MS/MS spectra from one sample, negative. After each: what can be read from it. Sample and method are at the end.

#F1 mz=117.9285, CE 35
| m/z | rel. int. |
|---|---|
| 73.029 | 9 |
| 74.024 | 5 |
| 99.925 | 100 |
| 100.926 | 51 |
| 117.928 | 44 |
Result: Reads as inorganic or metal-containing ion. It comes off at 542 s.

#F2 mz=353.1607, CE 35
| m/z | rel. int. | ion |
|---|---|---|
| 77.973 | 9 |  |
| 84.972 | 8 |  |
| 96.960 | 28 |  |
| 191.108 | 21 | C12H15O2- |
| 217.087 | 100 | C13H13O3- |
| 265.241 | 9 |  |
| 353.160 | 96 | C18H25O7- (precursor) |
Result: Best ion formula, uncertain: C18H25O7-. This scan alone may not settle the call. It comes off at 544 s.

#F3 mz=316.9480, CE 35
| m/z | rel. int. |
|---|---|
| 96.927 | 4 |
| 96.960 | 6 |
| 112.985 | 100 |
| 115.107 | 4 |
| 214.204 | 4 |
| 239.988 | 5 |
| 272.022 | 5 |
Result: Reads as inorganic or metal-containing ion. It comes off at 544 s.

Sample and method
Species: Homo sapiens
Mass spectrometer: Thermo Fusion Tribrid Orbitrap
Sample metadata: material: colon biopsy; treatment: after FMT-AID; clinical group: ulcerative colitis; chromatography: Reversed phase; ACQUITY UPLC CSH C18 (100 x 1 mm, 1.7 um); factor: Post-FMT; sample source: Biopsy
Dataset: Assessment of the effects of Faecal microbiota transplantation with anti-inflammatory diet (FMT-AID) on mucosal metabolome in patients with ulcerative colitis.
